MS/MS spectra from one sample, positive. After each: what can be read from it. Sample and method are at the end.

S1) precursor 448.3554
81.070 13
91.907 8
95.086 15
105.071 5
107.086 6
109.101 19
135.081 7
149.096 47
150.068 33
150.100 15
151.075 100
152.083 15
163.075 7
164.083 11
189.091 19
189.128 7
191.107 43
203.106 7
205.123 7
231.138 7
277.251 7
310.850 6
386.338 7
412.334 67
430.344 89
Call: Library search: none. Formula candidates: C24H51NO4P+ (90% of fragment height); C26H46N3O3+ (97% of fragment height). If right, neutral C24H50NO4P, [M+H]+. If C24H51NO4P+: assigned ions: 430.344 C24H49NO3P+, 189.128 C13H17O+, 149.096 C10H13O+, 135.081 C9H11O+, 109.101 C8H13+, 107.086 C8H11+, 95.086 C7H11+, 81.070 C6H9+. Neutral losses: H2O to 430.344, 2 H2O to 412.334. Retention time: 6.5 min.

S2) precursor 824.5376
71.086 18 C5H11+
85.101 12 C6H13+
87.044 32 C4H7O2+
89.060 29 C4H9O2+
103.039 100 C4H7O3+
117.091 5 C6H13O2+
121.065 8 C8H9O+
131.070 13 C6H11O3+
133.086 16 C6H13O3+
147.066 7 C6H11O4+
147.080 6 C10H11O+
165.091 5 C10H13O2+
191.091 5 C8H15O5+
247.205 9 C17H27O+
291.233 17
Call: Tentatively CCCCCCCCCc1ccc(OCCOCCOCCOCCOCCOCCOCCOCCOCCOCCOCCOCCOCC(=O)O)cc1 or a related isomer (C41H74O15, [M+NH4]+). Class: Phenol ethers. Retention time: 6.5 min.
Ranked candidates for C41H74O15 [M+NH4]+: CCCCCCCCCc1ccc(OCCOCCOCCOCCOCCOCCOCCOCCOCCOCCOCCOCCOCC(=O)O)cc1: 0.37 | CCC(C)CCC(CC)c1ccc(OCCOCCOCCOCCOCCOCCOCCOCCOCCOCCOCCOCCOCC(=O)O)cc1: 0.06 | CCCCCCCCc1ccc(OCCOCCOCCOCCOCCOCCOCCOCCOCCOCCOCCOCCOCC(=O)OC)cc1: 0.03 | something else: 0.54

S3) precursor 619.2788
71.965 3
121.969 3
184.017 3
212.909 3
308.126 23 C17H19NNaO3+
334.141 23 C19H21NNaO3+
531.809 4
619.278 100 precursor
Call: Tentatively O=C(C1C(C=CC=Cc2ccc3c(c2)OCO3)C(C=Cc2ccc3c(c2)OCO3)C1C(=O)N1CCCCC1)N1CCCCC1 or a related isomer (C36H40N2O6, [M+Na]+). This ion alone may not settle the call. Retention time: 6.5 min.

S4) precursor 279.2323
79.054 39 C6H7+
81.070 100 C6H9+
83.049 15 C5H7O+
83.086 47 C6H11+
91.054 19 C7H7+
93.070 75 C7H9+
95.086 83 C7H11+
97.065 18 C6H9O+
97.101 13 C7H13+
105.070 13 C8H9+
107.086 57 C8H11+
109.101 48 C8H13+
111.081 17 C7H11O+
119.086 11 C9H11+
121.101 48 C9H13+
123.117 20 C9H15+
131.086 14 C10H11+
135.081 11 C9H11O+
135.117 46 C10H15+
137.132 13 C10H17+
149.024 24
149.096 15 C10H13O+
149.132 15 C11H17+
153.127 61 C10H17O+
233.227 12 C17H29+ (loss of CH2O2)
243.211 13 C18H27+ (loss of 2 H2O)
261.221 29 C18H29O+ (loss of H2O)
279.233 58 precursor
Call: The ion is C18H31O2+. Class: Fatty Acyls. Retention time: 6.6 min.

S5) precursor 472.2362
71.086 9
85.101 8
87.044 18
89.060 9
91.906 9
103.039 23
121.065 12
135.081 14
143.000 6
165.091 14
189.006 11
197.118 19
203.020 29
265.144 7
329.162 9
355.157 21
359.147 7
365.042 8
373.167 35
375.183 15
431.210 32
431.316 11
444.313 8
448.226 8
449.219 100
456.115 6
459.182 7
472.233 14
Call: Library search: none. No confident formula. Low-mass fragments fit 135.081 C9H11O+, 121.065 C8H9O+, 103.039 C4H7O3+, 89.060 C4H9O2+, 87.044 C4H7O2+, 85.101 C6H13+, 71.086 C5H11+. Retention time: 6.6 min.

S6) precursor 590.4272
71.086 32 C5H11+
85.101 28 C6H13+
87.044 16 C4H7O2+
89.060 100
91.054 7 C7H7+
93.070 7 C7H9+
121.065 31 C8H9O+
131.070 5 C6H11O3+
133.086 64
147.080 10 C10H11O+
149.096 7 C10H13O+
163.111 4 C11H15O+
165.091 17 C10H13O2+
175.097 4 C8H15O4+
177.112 18
209.117 7 C12H17O3+
247.206 27 C17H27O+
291.231 29 C19H31O2+
335.258 6
447.259 10 C22H39O9+
573.396 16
Call: Tentatively CCCCCCCCCc1ccc(OCCOCCOCCOCCOCCOCCOCCOCCO)cc1 or a related isomer (C31H56O9, [M+NH4]+). Class: Phenol ethers. Retention time: 6.6 min.
Ranked candidates for C31H56O9 [M+NH4]+: CCCCCCCCCc1ccc(OCCOCCOCCOCCOCCOCCOCCOCCO)cc1: 0.25 | CCCCCCC(C)(C)c1ccc(OCCOCCOCCOCCOCCOCCOCCOCCO)cc1: 0.20 | something else: 0.55

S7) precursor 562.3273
86.097 19 C5H12N+
103.039 5 C4H7O3+
104.107 100 C5H14NO+
503.253 19 C23H45KO7P+ (loss of C3H9N)
562.327 10 precursor
Call: Likely the lipid LPC 18:0 (C26H54NO7P, [M+K]+). Retention time: 6.7 min.

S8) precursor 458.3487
71.086 42 C5H11+
85.101 27 C6H13+
87.044 5 C4H7O2+
89.060 82
91.054 9 C7H7+
93.070 16 C7H9+
119.086 4 C9H11+
121.065 86 C8H9O+
133.086 61
147.081 11 C10H11O+
149.097 5 C10H13O+
165.091 44 C10H13O2+
177.112 12
177.127 4 C12H17O+
209.117 18 C12H17O3+
247.206 16 C17H27O+
291.233 19
315.180 100 C16H27O6+
441.320 18 C25H45O6+ (loss of NH3)
Call: Tentatively CCCCCCCCCc1ccc(OCCOCCOCCOCCOCCO)cc1 or a related isomer (C25H44O6, [M+NH4]+). Class: Benzene and substituted derivatives. Retention time: 6.7 min.
Ranked candidates for C25H44O6 [M+NH4]+: CCCCCCC(C)(C)c1ccc(OCCOCCOCCOCCOCCO)cc1: 0.28 | CCCCCCCCCc1ccc(OCCOCCOCCOCCOCCO)cc1: 0.14 | something else: 0.58

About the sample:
Organisms in the study include: Homo sapiens, Solanum lycopersicum
Instrument: Q Exactive
Study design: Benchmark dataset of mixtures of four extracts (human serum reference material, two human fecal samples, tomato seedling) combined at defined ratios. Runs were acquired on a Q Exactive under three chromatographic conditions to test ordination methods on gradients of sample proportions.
Group: mixture percent fecal 1_fecal 2_tomato_serum: 0_25_0_75
Material: mixture of extracts
Method: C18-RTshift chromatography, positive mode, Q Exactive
Extract: 70/30 methanol/water, SPE
Title: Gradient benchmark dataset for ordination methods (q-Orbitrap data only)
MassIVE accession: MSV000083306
